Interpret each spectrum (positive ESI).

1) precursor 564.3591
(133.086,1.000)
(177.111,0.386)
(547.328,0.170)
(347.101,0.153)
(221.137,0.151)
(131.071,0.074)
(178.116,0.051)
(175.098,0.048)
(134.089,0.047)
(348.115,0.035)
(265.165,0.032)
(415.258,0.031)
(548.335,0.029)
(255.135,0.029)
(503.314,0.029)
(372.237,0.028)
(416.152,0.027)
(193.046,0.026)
[M+NH4]+ of C24H50O13, probably dodecaethylene glycol, OCCOCCOCCOCCOCCOCCOCCOCCOCCOCCOCCOCCO. RT 3.2 min.
Peak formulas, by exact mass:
  131.071: C6H11O3+
  133.086: C6H13O3+ (*CCOCCOCCO)
  177.111: C8H17O4+ (*CCOCCOCCOCCO)
  221.137: C10H21O5+ (*CCOCCOCCOCCOCCO)
  547.328: C24H51O13+ (NH3 lost)
Possible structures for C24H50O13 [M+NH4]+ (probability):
  dodecaethylene glycol, OCCOCCOCCOCCOCCOCCOCCOCCOCCOCCOCCOCCO 0.86
  other 0.14

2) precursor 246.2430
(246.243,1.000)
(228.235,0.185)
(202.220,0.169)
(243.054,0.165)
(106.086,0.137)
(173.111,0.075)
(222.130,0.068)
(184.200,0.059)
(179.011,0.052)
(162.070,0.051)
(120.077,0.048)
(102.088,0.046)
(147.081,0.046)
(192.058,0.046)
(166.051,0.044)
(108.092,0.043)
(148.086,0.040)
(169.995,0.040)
Ion formula probably C14H32NO2+. RT 4.3 min.

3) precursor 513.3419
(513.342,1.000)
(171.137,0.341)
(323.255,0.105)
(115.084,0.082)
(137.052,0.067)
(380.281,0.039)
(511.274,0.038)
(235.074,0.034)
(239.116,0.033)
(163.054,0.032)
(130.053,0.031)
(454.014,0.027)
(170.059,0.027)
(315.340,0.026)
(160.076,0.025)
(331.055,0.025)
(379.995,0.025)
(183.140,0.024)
Ion formula probably C28H49O8+. RT 5.2 min.
Peak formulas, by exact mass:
  163.054: C13H7+
  171.137: C10H19O2+
  235.074: C16H11O2+
  323.255: C20H35O3+ (C8H14O5 lost)
  513.342: precursor

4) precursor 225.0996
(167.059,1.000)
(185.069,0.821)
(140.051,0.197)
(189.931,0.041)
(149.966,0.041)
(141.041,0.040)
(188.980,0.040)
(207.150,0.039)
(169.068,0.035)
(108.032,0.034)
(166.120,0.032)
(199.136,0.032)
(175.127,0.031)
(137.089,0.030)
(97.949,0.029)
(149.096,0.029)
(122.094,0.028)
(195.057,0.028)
Composition C12H14N2NaO+; not identified further. This ion alone may not settle the call. RT 3.4 min.

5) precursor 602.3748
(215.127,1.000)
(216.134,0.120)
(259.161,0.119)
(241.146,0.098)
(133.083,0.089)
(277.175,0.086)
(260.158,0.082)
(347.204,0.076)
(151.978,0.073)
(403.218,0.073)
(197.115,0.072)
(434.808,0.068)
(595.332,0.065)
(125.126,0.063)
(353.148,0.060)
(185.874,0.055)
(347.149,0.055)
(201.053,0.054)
C27H56NO13+; most likely C27H52O13 as [M+NH4]+. No structure assigned. A better scan would help confirm this. RT 4.1 min.
Peak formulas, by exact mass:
  197.115: C11H17O3+
  201.053: C12H9O3+
  215.127: C11H19O4+
  403.218: C16H35O11+ (C11H21NO2 lost)
Possible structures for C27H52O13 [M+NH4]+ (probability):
  O=C(O)CCCCCCCC(=O)OCCOCCOCCOCCOCCOCCOCCOCCOCCO (in silico) 0.13
  O=C(CCCCCCCC(=O)OCCOCCOCCOCCOCCO)OCCOCCOCCOCCO (in silico) 0.06
  other 0.81

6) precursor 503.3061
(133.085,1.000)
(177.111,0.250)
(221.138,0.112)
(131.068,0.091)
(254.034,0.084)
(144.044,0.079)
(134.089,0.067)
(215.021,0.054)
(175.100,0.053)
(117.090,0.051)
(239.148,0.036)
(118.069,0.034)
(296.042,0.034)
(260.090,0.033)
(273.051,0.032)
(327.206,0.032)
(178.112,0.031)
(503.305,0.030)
[M+H]+ of C22H46O12, probably undecaethylene glycol, OCCOCCOCCOCCOCCOCCOCCOCCOCCOCCOCCO. Class: Organooxygen compounds. RT 3.1 min.
Peak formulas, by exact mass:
  117.090: C6H13O2+
  133.085: C6H13O3+ (*CCOCCOCCO)
  177.111: C8H17O4+ (*CCOCCOCCOCCO)
  221.138: C10H21O5+ (*CCOCCOCCOCCOCCO)
  503.305: precursor
Possible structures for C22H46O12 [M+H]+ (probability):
  undecaethylene glycol, OCCOCCOCCOCCOCCOCCOCCOCCOCCOCCOCCO 0.83
  other 0.17

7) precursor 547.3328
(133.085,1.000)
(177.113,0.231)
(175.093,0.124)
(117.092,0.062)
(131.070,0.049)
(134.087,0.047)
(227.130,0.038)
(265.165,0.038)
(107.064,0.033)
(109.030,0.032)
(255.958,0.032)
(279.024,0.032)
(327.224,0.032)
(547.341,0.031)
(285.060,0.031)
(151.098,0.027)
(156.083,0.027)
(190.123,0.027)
[M+H]+ of C24H50O13, probably dodecaethylene glycol, OCCOCCOCCOCCOCCOCCOCCOCCOCCOCCOCCOCCO. RT 3.2 min.
Peak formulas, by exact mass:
  117.092: C6H13O2+
  131.070: C6H11O3+
  133.085: C6H13O3+ (*CCOCCOCCO)
  177.113: C8H17O4+ (*CCOCCOCCOCCO)
Possible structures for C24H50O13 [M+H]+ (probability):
  dodecaethylene glycol, OCCOCCOCCOCCOCCOCCOCCOCCOCCOCCOCCOCCO 0.82
  OCCOCCOCCOCCOCCOCCCCOCCOCCOCCOCCOCCOO 0.03
  other 0.15

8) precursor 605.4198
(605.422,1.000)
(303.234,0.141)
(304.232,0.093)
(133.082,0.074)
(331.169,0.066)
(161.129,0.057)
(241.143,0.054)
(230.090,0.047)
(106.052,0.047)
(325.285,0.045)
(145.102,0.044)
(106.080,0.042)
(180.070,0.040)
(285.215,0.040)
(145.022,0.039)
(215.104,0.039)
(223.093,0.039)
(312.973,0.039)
Small ions: 145.102 C11H13+. RT 6.7 min.

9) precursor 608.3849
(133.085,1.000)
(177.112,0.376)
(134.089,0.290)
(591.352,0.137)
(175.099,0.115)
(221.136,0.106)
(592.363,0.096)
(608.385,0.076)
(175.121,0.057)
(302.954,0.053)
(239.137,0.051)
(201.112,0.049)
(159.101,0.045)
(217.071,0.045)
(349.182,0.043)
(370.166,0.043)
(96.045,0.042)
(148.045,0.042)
[M+NH4]+ of C26H54O14, probably HO-PEG13-OH, OCCOCCOCCOCCOCCOCCOCCOCCOCCOCCOCCOCCOCCO. RT 3.2 min.
Peak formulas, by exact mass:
  133.085: C6H13O3+ (*CCOCCOCCO)
  159.101: C8H15O3+
  177.112: C8H17O4+ (*CCOCCOCCOCCO)
  201.112: C10H17O4+
  217.071: C9H13O6+
  221.136: C10H21O5+ (*CCOCCOCCOCCOCCO)
  608.385: precursor
Possible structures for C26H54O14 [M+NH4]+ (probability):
  HO-PEG13-OH, OCCOCCOCCOCCOCCOCCOCCOCCOCCOCCOCCOCCOCCO 0.79
  other 0.21

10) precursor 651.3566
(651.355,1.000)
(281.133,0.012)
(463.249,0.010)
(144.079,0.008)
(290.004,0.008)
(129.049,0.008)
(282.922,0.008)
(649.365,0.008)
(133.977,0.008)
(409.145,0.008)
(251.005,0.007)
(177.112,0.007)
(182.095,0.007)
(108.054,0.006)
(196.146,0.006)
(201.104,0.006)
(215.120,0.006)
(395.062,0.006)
Composition C29H56NaO14+; not identified further. This ion alone may not settle the call. RT 4.1 min.

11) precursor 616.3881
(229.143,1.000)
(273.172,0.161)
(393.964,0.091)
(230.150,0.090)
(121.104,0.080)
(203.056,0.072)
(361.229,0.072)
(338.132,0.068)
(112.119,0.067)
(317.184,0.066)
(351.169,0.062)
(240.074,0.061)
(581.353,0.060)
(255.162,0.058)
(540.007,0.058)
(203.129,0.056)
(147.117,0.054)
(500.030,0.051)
C28H58NO13+; most likely C28H54O13 as [M+NH4]+. No structure assigned. A better scan would help confirm this. RT 4.4 min.
Peak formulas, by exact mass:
  147.117: C11H15+
  203.129: C10H19O4+
  229.143: C12H21O4+
  581.353: C28H53O12+ (H2O + NH3 lost)
Possible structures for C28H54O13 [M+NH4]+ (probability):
  O=C(CCCCCCCCC(=O)OCCOCCOCCOCCOCCO)OCCOCCOCCOCCO (in silico) 0.07
  O=C(O)CCCCCCCCC(=O)OCCOCCOCCOCCOCCOCCOCCOCCOCCO (in silico) 0.06
  other 0.87

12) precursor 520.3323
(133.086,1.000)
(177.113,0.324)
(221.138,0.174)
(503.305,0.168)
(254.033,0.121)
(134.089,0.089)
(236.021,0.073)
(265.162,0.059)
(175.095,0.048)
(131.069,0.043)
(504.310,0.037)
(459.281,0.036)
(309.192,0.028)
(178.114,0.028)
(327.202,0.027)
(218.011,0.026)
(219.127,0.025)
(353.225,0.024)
[M+NH4]+ of C22H46O12, probably undecaethylene glycol, OCCOCCOCCOCCOCCOCCOCCOCCOCCOCCOCCO. Class: Organooxygen compounds. RT 3.1 min.
Peak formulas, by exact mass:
  131.069: C6H11O3+
  133.086: C6H13O3+ (*CCOCCOCCO)
  175.095: C8H15O4+
  177.113: C8H17O4+ (*CCOCCOCCOCCO)
  221.138: C10H21O5+ (*CCOCCOCCOCCOCCO)
  265.162: C12H25O6+ (*CCOCCOCCOCCOCCOCCO)
  503.305: C22H47O12+ (NH3 lost)
Possible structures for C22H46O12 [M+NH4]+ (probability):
  undecaethylene glycol, OCCOCCOCCOCCOCCOCCOCCOCCOCCOCCOCCO 0.82
  other 0.18

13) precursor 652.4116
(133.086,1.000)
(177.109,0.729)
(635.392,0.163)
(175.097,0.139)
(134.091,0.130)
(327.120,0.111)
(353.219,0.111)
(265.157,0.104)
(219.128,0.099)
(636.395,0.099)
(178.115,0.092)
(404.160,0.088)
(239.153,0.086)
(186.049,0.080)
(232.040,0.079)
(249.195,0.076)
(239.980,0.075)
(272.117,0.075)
[M+NH4]+ of C28H58O15, probably HO-PEG14-OH, OCCOCCOCCOCCOCCOCCOCCOCCOCCOCCOCCOCCOCCOCCO. Class: Organooxygen compounds. RT 3.3 min.
Peak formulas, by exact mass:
  133.086: C6H13O3+ (*CCOCCOCCO)
  175.097: C8H15O4+
  265.157: C19H21O+
  327.120: C19H19O5+
Possible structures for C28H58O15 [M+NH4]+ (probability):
  HO-PEG14-OH, OCCOCCOCCOCCOCCOCCOCCOCCOCCOCCOCCOCCOCCOCCO 0.83
  other 0.17

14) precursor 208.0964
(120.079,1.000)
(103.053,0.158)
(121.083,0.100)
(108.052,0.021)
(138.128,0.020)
C11H14NO3+; most likely C11H13NO3 as [M+H]+. No structure assigned. A better scan would help confirm this. RT 2.9 min.
Peak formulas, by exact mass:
  103.053: C8H7+ (C3H7NO3 lost)
  120.079: C8H10N+ (C3H4O3 lost)
Possible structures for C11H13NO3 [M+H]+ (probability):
  N-acetylphenylalanine, CC(=O)NC(Cc1ccccc1)C(=O)O 0.23
  other 0.77

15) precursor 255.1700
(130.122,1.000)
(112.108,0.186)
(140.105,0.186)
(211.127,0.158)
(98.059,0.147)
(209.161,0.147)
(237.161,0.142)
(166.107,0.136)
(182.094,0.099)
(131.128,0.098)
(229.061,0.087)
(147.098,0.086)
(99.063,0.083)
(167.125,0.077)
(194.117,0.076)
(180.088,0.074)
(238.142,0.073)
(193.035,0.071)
C13H23N2O3+; most likely C13H22N2O3 as [M+H]+. No structure assigned. RT 3.0 min.
Peak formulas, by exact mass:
  98.059: C5H8NO+ (C8H15NO2 lost)
  130.122: C7H16NO+ (C6H7NO2 lost)
  194.117: C11H16NO2+ (C2H7NO lost)
  237.161: C13H21N2O2+ (H2O lost)
  238.142: C13H20NO3+ (NH3 lost)

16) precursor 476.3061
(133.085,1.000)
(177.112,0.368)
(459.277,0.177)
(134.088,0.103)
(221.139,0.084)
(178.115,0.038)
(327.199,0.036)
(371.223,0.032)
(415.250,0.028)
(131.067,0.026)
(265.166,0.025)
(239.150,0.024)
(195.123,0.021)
[M+NH4]+ of C20H42O11, probably decaethylene glycol, OCCOCCOCCOCCOCCOCCOCCOCCOCCOCCO. Class: Organooxygen compounds. RT 3.0 min.
Peak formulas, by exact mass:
  133.085: C6H13O3+ (*CCOCCOCCO)
  177.112: C8H17O4+ (*CCOCCOCCOCCO)
  221.139: C10H21O5+ (*CCOCCOCCOCCOCCO)
  459.277: C20H43O11+ (NH3 lost)
Possible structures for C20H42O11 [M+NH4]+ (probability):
  decaethylene glycol, OCCOCCOCCOCCOCCOCCOCCOCCOCCOCCO 0.86
  other 0.14

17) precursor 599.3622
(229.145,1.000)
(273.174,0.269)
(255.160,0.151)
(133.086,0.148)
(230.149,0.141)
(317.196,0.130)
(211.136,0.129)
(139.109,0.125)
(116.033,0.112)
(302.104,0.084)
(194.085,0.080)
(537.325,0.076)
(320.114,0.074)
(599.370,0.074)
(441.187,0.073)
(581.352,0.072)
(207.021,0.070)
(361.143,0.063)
Ranked ion formulas (unconfirmed): C33H51N4O4S+, score 0.09. Small ions: 116.033 C4H6NO3+. RT 4.3 min.

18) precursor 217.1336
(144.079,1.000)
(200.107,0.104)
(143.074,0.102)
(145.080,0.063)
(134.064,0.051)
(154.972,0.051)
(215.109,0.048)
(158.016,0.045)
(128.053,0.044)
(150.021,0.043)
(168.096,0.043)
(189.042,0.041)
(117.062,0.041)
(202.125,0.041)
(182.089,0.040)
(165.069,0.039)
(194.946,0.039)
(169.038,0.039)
Composition C13H17N2O+; not identified further. A better scan would help confirm this. Much of the strong signal is not assigned to this ion. RT 3.7 min.

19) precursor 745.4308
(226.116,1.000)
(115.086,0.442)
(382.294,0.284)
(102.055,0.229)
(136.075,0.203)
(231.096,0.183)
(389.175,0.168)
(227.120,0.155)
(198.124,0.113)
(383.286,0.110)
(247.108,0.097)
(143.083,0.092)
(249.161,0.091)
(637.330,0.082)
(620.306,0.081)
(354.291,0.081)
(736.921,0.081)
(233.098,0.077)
Small ions: 115.086 C5H11N2O+, 102.055 C4H8NO2+. RT 6.2 min.

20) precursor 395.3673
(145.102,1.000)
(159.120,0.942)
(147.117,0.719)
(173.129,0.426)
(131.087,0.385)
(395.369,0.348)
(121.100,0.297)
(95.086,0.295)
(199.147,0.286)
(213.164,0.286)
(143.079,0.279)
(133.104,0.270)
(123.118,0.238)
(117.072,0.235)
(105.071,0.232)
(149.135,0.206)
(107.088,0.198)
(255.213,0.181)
Ion formula probably C29H47+. RT 7.1 min.
Peak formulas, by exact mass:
  95.086: C7H11+
  105.071: C8H9+
  121.100: C9H13+
  123.118: C9H15+
  131.087: C10H11+
  145.102: C11H13+
  147.117: C11H15+
  199.147: C15H19+ (C14H28 lost)
  213.164: C16H21+ (C13H26 lost)
  395.369: precursor
Possible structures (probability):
  Ikshusterol, CCC(CCC(C)C1CCC2C3C(O)C=C4CC(O)CCC4(C)C3CCC12C)C(C)C as [M+H-2H2O]+ 0.19
  Stigmast-4-ene-3,6-diol, CCC(CCC(C)C1CCC2C3CC(O)C4=CC(O)CCC4(C)C3CCC12C)C(C)C as [M+H-2H2O]+ 0.04
  CCC(CCC(C)C1CCC2C3C=CC4=CC=CCC4(C)C3CCC12C)C(C)C as [M+H]+ 0.04
  other 0.73

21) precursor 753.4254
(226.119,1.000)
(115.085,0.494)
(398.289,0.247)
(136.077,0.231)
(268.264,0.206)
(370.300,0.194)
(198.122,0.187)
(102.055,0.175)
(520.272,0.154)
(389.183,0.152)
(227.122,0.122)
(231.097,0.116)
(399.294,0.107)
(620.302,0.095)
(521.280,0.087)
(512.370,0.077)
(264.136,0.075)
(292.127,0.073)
Small ions: 136.077 C8H10NO+, 102.055 C4H8NO2+. RT 5.9 min.

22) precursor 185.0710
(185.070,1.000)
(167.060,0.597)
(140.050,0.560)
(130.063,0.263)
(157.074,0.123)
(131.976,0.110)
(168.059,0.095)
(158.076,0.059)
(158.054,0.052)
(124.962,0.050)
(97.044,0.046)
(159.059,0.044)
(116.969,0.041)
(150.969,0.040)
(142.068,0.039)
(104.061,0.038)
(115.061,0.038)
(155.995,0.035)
Losses from the precursor: H2O to 167.060, CH3NO to 140.050. RT 3.6 min.

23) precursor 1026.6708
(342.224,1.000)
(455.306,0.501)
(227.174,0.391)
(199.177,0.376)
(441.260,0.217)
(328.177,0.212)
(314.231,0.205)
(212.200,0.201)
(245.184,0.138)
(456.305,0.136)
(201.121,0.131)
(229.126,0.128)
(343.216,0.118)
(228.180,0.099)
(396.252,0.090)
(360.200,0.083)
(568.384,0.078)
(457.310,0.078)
[M+H]+ of C51H91N7O14; a weak lead is CC(C)CCCCCCCC(O)CC(=O)NC(CCC(=O)O)C(=O)NC(CC(C)C)C(=O)NC(CC(C)C)C(=O)NC(C(=O)NC(CC(=O)O)C(=O)NC(CC(C)C)C(=O)NC(CC(C)C)C(=O)O)C(C)C or something close to it. A better scan would help confirm this. RT 6.7 min.
Peak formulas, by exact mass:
  212.200: C13H26NO+
  227.174: C12H23N2O2+
  228.180: C10H22N5O+
Possible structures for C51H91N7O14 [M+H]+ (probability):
  CC(C)CCCCCCCC(O)CC(=O)NC(CCC(=O)O)C(=O)NC(CC(C)C)C(=O)NC(CC(C)C)C(=O)NC(C(=O)NC(CC(=O)O)C(=O)NC(CC(C)C)C(=O)NC(CC(C)C)C(=O)O)C(C)C 0.28
  other 0.72

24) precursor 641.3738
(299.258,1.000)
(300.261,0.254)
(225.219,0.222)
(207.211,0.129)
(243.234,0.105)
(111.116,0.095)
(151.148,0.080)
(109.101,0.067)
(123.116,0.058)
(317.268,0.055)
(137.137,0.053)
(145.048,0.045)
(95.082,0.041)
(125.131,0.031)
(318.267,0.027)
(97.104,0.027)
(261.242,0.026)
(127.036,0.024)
Ion formula probably C30H57O14+. RT 5.7 min.
Peak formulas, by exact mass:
  109.101: C8H13+
  111.116: C8H15+
  123.116: C9H15+
  151.148: C11H19+
  207.211: C15H27+
  225.219: C15H29O+
  299.258: C18H35O3+
  317.268: C18H37O4+

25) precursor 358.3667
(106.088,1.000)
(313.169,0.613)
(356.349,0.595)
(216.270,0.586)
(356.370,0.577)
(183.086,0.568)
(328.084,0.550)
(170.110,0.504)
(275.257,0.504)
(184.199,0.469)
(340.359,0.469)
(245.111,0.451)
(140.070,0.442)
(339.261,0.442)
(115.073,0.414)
Ion formula probably C22H48NO2+. A better scan would help confirm this. RT 6.6 min.

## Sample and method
Sample origin: Actinomycetes
Title: T ISH SEVEN STRAIN MODELLING
